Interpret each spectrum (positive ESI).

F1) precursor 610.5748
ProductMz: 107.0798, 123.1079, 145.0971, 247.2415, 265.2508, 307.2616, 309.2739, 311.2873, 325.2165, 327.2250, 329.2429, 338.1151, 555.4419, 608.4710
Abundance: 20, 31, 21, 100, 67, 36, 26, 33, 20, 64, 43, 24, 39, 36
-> Best ion formula, uncertain: C38H76NO4+. Observed at 12.9 min.

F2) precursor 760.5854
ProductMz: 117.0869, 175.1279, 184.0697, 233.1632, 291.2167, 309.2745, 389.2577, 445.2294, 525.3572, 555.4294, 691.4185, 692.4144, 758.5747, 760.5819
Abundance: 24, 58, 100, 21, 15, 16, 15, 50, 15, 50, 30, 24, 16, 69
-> Best ion formula, uncertain: C42H83NO8P+. This scan alone may not settle the call. Observed at 12.9 min.

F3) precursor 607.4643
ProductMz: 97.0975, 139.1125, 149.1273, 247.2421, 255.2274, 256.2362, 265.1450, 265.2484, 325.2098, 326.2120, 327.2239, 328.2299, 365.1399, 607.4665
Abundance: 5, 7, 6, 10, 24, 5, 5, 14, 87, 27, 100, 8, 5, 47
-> Best ion formula, uncertain: C38H64NaO4+. This scan alone may not settle the call. Some main peaks are unassigned, so the spectrum may be mixed. Observed at 12.9 min.

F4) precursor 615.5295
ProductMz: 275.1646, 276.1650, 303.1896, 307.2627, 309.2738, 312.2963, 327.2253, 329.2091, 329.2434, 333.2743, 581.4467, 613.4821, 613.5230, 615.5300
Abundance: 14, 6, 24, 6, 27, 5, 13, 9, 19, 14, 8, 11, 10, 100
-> Best ion formula, uncertain: C38H72NaO4+. Observed at 12.9 min.

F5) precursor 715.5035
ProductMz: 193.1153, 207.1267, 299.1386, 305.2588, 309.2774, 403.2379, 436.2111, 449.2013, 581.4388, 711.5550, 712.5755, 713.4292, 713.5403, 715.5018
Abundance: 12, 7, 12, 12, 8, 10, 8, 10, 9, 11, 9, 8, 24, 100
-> No confident formula. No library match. Observed at 13.0 min.

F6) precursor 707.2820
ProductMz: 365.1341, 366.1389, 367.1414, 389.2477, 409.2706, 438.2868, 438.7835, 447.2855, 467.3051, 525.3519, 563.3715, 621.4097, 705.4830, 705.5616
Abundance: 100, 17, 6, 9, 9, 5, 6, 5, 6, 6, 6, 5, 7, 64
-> Best ion formula, uncertain: C40H44NaO10+. This scan alone may not settle the call. Observed at 12.9 min.
Peaks: 365.1341 C20H22NaO5+ | 389.2477 C27H33O2+

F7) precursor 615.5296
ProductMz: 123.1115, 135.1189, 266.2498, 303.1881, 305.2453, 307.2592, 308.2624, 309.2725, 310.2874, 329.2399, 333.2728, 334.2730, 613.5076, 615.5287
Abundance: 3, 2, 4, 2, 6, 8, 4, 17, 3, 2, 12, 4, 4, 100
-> Best ion formula, uncertain: C38H72NaO4+. Observed at 13.0 min.

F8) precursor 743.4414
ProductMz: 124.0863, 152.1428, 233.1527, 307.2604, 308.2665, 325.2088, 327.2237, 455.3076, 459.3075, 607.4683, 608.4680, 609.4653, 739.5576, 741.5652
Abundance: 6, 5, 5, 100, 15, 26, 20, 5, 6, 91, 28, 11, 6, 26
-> Fragments with one fitting formula: 152.1428 C10H18N+, 124.0863 C6H10N3+. No confident formula. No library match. Observed at 12.9 min.

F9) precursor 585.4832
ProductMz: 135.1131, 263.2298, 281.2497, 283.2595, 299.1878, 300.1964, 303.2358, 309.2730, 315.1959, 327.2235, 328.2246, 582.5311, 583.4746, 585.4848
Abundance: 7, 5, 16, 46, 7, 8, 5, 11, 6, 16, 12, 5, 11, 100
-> Best ion formula, uncertain: C36H66NaO4+. This scan alone may not settle the call. Observed at 12.9 min.

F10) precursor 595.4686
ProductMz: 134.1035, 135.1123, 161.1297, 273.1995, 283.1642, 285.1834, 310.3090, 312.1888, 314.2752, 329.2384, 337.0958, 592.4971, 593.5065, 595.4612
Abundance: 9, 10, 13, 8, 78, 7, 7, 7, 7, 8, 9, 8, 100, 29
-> Best ion formula, uncertain: C39H63O4+. This scan alone may not settle the call. Some main peaks are unassigned, so the spectrum may be mixed. Observed at 12.8 min.

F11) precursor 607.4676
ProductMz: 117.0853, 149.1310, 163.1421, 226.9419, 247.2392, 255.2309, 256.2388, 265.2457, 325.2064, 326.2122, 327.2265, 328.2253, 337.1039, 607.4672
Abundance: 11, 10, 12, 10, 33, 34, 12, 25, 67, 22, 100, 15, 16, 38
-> Best ion formula, uncertain: C38H64NaO4+. Observed at 12.9 min.

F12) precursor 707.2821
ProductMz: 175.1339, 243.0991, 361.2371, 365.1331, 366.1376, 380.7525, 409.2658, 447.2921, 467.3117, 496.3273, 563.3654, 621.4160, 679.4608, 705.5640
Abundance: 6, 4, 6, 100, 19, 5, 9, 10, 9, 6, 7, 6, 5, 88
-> Best ion formula, uncertain: C40H44NaO10+. This scan alone may not settle the call. Observed at 12.9 min.

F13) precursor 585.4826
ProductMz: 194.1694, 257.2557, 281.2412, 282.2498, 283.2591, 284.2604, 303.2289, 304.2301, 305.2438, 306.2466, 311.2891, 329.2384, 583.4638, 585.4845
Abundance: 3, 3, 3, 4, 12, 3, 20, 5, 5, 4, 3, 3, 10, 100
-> Best ion formula, uncertain: C36H66NaO4+. Observed at 12.9 min.

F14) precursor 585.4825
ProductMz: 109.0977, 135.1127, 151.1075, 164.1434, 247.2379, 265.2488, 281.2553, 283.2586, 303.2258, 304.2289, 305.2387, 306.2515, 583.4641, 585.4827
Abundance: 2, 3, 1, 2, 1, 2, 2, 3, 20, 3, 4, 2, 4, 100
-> Best ion formula, uncertain: C36H66NaO4+. Observed at 13.0 min.

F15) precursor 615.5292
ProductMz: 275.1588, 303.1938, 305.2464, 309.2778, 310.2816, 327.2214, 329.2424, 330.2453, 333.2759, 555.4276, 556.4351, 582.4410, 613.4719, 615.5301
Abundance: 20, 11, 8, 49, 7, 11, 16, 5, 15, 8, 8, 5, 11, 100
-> Best ion formula, uncertain: C38H72NaO4+. Observed at 12.9 min.
Peaks: 305.2464 C20H33O2+ | 309.2778 C20H37O2+ | 329.2424 C20H34NaO2+ | 333.2759 C20H38NaO2+ | 615.5301 precursor

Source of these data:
Species: Homo sapiens
MS platform: maXis
Study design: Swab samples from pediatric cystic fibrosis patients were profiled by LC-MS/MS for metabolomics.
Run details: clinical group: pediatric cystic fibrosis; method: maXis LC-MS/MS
Study: Pediatric CF samples
Tags: Cystic fibrosis, pediatric
